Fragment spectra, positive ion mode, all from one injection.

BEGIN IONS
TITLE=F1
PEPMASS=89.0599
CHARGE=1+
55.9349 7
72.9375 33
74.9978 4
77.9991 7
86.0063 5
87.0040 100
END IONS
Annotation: Composition C4H9O2+; not identified further. This scan alone may not settle the call. Some main peaks are unassigned, so the spectrum may be mixed. The spectrum may be mixed. RT 11.7 min. Collision energy 30.

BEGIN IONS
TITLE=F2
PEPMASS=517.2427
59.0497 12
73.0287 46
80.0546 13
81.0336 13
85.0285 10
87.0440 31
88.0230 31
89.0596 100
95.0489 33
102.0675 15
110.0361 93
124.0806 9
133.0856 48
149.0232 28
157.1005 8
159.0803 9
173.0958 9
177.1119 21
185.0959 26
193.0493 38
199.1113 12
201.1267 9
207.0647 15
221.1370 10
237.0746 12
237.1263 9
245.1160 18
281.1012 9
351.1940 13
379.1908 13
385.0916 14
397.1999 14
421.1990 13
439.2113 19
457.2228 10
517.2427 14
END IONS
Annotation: Tentative formulas, best first: C28H37O9+ 0.82. If C28H37O9+: peaks explained: 457.2228 C26H33O7+, 439.2113 C26H31O6+, 421.1990 C26H29O5+, 397.1999 C24H29O5+, 379.1908 C24H27O4+, 351.1940 C23H27O3+, 281.1012 C14H17O6+, 245.1160 C15H17O3+, 237.1263 C17H17O+, 237.0746 C12H13O5+, 207.0647 C11H11O4+, 201.1267 C14H17O+, 199.1113 C14H15O+, 193.0493 C10H9O4+, 185.0959 C13H13O+, 177.1119 C8H17O4+, 173.0958 C12H13O+, 159.0803 C11H11O+, 157.1005 C12H13+, 149.0232 C8H5O3+, 133.0856 C6H13O3+, 95.0489 C6H7O+, 89.0596 C4H9O2+, 87.0440 C4H7O2+, 85.0285 C4H5O2+, 81.0336 C5H5O+, 73.0287 C3H5O2+, 59.0497 C3H7O+. RT 11.6 min. Collision energy 30.

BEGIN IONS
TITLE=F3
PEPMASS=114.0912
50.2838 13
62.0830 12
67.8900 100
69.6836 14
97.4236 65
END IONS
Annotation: Best ion formula, uncertain: C6H12NO+. This scan alone may not settle the call. Some main peaks are unassigned, so the spectrum may be mixed. RT 11.6 min. Collision energy 30.

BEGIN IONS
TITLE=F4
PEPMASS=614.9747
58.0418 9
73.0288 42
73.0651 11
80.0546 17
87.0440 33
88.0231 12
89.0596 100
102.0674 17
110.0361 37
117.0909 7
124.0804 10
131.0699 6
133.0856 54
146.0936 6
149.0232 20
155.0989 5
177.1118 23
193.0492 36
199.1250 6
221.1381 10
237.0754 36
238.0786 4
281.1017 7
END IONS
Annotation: By mass alone: 133.0856 C6H13O3+, 131.0699 C6H11O3+, 117.0909 C6H13O2+, 89.0596 C4H9O2+, 87.0440 C4H7O2+, 73.0651 C4H9O+, 73.0288 C3H5O2+. The spectrum may be mixed. RT 11.6 min. Collision energy 30.

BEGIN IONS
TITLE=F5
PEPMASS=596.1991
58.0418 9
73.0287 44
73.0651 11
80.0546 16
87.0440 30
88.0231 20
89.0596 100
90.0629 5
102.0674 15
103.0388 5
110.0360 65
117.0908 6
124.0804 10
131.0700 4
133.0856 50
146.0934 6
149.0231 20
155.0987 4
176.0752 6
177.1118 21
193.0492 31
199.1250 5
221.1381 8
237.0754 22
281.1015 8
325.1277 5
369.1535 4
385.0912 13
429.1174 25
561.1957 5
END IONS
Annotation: By mass alone: 133.0856 C6H13O3+, 117.0908 C6H13O2+, 103.0388 C4H7O3+, 89.0596 C4H9O2+, 87.0440 C4H7O2+, 73.0651 C4H9O+, 73.0287 C3H5O2+. The spectrum may be mixed. RT 11.7 min. Collision energy 30.

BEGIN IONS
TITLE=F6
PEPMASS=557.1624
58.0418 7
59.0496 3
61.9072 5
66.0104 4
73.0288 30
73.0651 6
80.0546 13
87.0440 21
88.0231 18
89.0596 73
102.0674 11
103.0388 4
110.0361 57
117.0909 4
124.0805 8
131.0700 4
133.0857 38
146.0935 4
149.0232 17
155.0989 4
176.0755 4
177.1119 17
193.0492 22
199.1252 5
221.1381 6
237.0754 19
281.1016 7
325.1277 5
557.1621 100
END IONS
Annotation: Ion C26H30NaO12+, likely [M+Na]+ of C26H30O12; structure open. Another ion of the same compound would help confirm this. The spectrum may be mixed. RT 11.6 min. Collision energy 30.
Peak formulas, by exact mass: 557.1621: C26H30NaO12+ (precursor); 325.1277: C16H21O7+; 281.1016: C14H17O6+; 237.0754: C12H13O5+; 221.1381: C10H21O5+; 193.0492: C10H9O4+; 177.1119: C8H17O4+; 149.0232: C8H5O3+; 133.0857: C6H13O3+; 131.0700: C6H11O3+; 117.0909: C6H13O2+; 110.0361: C6H6O2+•; 103.0388: C4H7O3+; 89.0596: C4H9O2+; 87.0440: C4H7O2+; 73.0651: C4H9O+; 73.0288: C3H5O2+; 59.0496: C3H7O+

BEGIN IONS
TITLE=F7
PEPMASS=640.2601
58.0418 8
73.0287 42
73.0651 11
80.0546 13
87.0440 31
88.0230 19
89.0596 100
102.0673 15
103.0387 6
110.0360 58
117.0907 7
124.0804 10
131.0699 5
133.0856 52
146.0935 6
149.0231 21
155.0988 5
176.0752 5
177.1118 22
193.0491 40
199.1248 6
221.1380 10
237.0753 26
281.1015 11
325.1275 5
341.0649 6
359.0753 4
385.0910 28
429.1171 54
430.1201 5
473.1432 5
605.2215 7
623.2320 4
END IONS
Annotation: By mass alone: 133.0856 C6H13O3+, 117.0907 C6H13O2+, 103.0387 C4H7O3+, 89.0596 C4H9O2+, 87.0440 C4H7O2+, 73.0651 C4H9O+, 73.0287 C3H5O2+. The spectrum may be mixed. RT 11.7 min. Collision energy 30.

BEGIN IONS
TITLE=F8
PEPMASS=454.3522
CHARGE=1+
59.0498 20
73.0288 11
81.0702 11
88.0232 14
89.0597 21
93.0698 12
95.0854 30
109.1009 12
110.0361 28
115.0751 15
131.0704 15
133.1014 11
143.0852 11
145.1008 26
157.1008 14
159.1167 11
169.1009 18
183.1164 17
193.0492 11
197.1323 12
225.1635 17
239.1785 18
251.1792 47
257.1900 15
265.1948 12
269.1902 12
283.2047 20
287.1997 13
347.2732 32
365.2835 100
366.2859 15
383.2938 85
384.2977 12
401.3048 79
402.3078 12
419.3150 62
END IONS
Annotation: Ion C26H48NO5+, likely [M+NH4]+ of C26H44O5; structure open. RT 11.6 min. Collision energy 30.
Peak formulas, by exact mass: 419.3150: C26H43O4+; 401.3048: C26H41O3+; 383.2938: C26H39O2+; 365.2835: C26H37O+; 239.1785: C18H23+; 225.1635: C17H21+; 197.1323: C15H17+; 193.0492: C10H9O4+; 183.1164: C14H15+; 169.1009: C13H13+; 159.1167: C12H15+; 157.1008: C12H13+; 145.1008: C11H13+; 143.0852: C11H11+; 133.1014: C10H13+; 131.0704: C6H11O3+; 115.0751: C6H11O2+; 110.0361: C6H6O2+•; 109.1009: C8H13+; 95.0854: C7H11+; 93.0698: C7H9+; 81.0702: C6H9+; 73.0288: C3H5O2+; 59.0498: C3H7O+

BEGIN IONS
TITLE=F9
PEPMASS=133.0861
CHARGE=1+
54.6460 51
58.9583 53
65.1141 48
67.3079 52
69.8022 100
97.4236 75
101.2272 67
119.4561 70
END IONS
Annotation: Best ion formula, uncertain: C6H13O3+. May be an in-source fragment. Some main peaks are unassigned, so the spectrum may be mixed. RT 11.7 min. Collision energy 30.

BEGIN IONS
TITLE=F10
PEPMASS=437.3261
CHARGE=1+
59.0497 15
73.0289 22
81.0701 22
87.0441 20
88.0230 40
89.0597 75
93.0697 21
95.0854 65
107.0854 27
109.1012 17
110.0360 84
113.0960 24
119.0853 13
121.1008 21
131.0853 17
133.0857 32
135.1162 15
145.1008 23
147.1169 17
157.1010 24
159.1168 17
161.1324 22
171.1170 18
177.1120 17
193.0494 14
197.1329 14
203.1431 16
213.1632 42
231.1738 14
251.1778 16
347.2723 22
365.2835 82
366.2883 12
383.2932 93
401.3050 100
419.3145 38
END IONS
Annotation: Ion C26H45O5+, likely [M+H]+ of C26H44O5; structure open. Class: Steroids and steroid derivatives. RT 11.6 min. Collision energy 30.
Peak formulas, by exact mass: 419.3145: C26H43O4+; 401.3050: C26H41O3+; 383.2932: C26H39O2+; 365.2835: C26H37O+; 347.2723: C26H35+; 231.1738: C16H23O+; 213.1632: C16H21+; 203.1431: C14H19O+; 197.1329: C15H17+; 193.0494: C10H9O4+; 171.1170: C13H15+; 161.1324: C12H17+; 159.1168: C12H15+; 157.1010: C12H13+; 147.1169: C11H15+; 145.1008: C11H13+; 135.1162: C10H15+; 131.0853: C10H11+; 121.1008: C9H13+; 119.0853: C9H11+; 113.0960: C7H13O+; 110.0360: C6H6O2+•; 109.1012: C8H13+; 107.0854: C8H11+; 95.0854: C7H11+; 93.0697: C7H9+; 87.0441: C4H7O2+; 81.0701: C6H9+; 73.0289: C3H5O2+; 59.0497: C3H7O+

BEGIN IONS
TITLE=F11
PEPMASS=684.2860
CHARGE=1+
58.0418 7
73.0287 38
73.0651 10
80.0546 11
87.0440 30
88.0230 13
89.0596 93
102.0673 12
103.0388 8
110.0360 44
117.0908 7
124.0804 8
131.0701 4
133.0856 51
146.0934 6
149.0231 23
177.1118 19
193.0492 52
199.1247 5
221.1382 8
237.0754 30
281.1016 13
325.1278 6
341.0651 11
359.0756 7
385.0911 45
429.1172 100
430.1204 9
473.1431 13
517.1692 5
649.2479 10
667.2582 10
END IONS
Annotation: Best ion formula, uncertain: C32H46NO15+. RT 11.7 min. Collision energy 30.
Peak formulas, by exact mass: 667.2582: C32H43O15+; 649.2479: C32H41O14+; 359.0756: C18H15O8+; 341.0651: C18H13O7+; 325.1278: C16H21O7+; 281.1016: C14H17O6+; 237.0754: C12H13O5+; 221.1382: C10H21O5+; 193.0492: C10H9O4+; 177.1118: C8H17O4+; 149.0231: C8H5O3+; 133.0856: C6H13O3+; 131.0701: C6H11O3+; 117.0908: C6H13O2+; 110.0360: C6H6O2+•; 103.0388: C4H7O3+; 89.0596: C4H9O2+; 87.0440: C4H7O2+; 73.0651: C4H9O+; 73.0287: C3H5O2+

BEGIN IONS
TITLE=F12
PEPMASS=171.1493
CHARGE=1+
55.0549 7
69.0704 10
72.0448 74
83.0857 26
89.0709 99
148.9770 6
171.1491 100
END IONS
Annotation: Ion C9H19N2O+, likely [M+H]+ of C9H18N2O; structure open. RT 11.7 min. Collision energy 30.
Chance of each structure for C9H18N2O [M+H]+: 3-Cyclohexyl-1,1-dimethylurea, CN(C)C(=O)NC1CCCCC1 (0.28); not listed (0.72)
Peak formulas, by exact mass: 171.1491: C9H19N2O+ (precursor); 89.0709: C3H9N2O+; 83.0857: C6H11+; 72.0448: C3H6NO+; 69.0704: C5H9+; 55.0549: C4H7+

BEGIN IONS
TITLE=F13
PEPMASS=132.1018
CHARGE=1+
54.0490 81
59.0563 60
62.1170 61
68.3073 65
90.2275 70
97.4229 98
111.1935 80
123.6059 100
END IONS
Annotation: Best ion formula, uncertain: C6H14NO2+. Another ion of the same compound would help confirm this. Some main peaks are unassigned, so the spectrum may be mixed. RT 11.7 min. Collision energy 30.

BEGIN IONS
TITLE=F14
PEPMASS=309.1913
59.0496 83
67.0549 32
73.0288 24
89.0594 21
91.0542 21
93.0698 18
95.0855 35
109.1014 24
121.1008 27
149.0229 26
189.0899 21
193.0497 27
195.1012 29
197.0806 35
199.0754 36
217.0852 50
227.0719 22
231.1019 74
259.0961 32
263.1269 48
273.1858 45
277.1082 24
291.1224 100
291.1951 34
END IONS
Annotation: Best ion formula, uncertain: C14H29O7+. The call may need more than this one scan. Some main peaks are unassigned, so the spectrum may be mixed. RT 11.7 min. Collision energy 30.

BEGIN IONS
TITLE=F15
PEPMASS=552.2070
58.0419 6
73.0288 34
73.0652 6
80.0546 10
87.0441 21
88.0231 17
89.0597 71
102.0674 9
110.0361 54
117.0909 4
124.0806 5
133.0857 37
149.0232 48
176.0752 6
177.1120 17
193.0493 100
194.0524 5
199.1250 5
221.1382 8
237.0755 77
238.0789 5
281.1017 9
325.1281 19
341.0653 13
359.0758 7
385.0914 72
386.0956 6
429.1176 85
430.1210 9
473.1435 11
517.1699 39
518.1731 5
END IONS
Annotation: Ion C26H34NO12+, likely [M+NH4]+ of C26H30O12; structure open. RT 11.6 min. Collision energy 30.
Peak formulas, by exact mass: 517.1699: C26H29O11+; 473.1435: C24H25O10+; 359.0758: C18H15O8+; 325.1281: C16H21O7+; 281.1017: C14H17O6+; 237.0755: C12H13O5+; 221.1382: C10H21O5+; 193.0493: C10H9O4+; 177.1120: C8H17O4+; 149.0232: C8H5O3+; 133.0857: C6H13O3+; 117.0909: C6H13O2+; 110.0361: C6H6O2+•; 89.0597: C4H9O2+; 87.0441: C4H7O2+; 73.0652: C4H9O+; 73.0288: C3H5O2+

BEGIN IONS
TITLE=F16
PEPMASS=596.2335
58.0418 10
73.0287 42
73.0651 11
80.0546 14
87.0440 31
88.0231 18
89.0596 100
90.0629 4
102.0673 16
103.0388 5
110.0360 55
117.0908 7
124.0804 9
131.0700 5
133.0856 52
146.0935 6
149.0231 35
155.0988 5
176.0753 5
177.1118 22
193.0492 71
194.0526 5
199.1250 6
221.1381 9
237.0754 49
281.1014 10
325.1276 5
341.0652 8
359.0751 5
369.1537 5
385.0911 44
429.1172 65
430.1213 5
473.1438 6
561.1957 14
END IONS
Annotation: Best ion formula, uncertain: C28H38NO13+. The spectrum may be mixed. RT 11.6 min. Collision energy 30.
Peak formulas, by exact mass: 561.1957: C28H33O12+; 369.1537: C18H25O8+; 359.0751: C18H15O8+; 325.1276: C16H21O7+; 281.1014: C14H17O6+; 237.0754: C12H13O5+; 221.1381: C10H21O5+; 193.0492: C10H9O4+; 177.1118: C8H17O4+; 149.0231: C8H5O3+; 133.0856: C6H13O3+; 131.0700: C6H11O3+; 117.0908: C6H13O2+; 110.0360: C6H6O2+•; 103.0388: C4H7O3+; 89.0596: C4H9O2+; 87.0440: C4H7O2+; 73.0651: C4H9O+; 73.0287: C3H5O2+

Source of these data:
MS platform: Thermo Scientific Q Exactive Plus
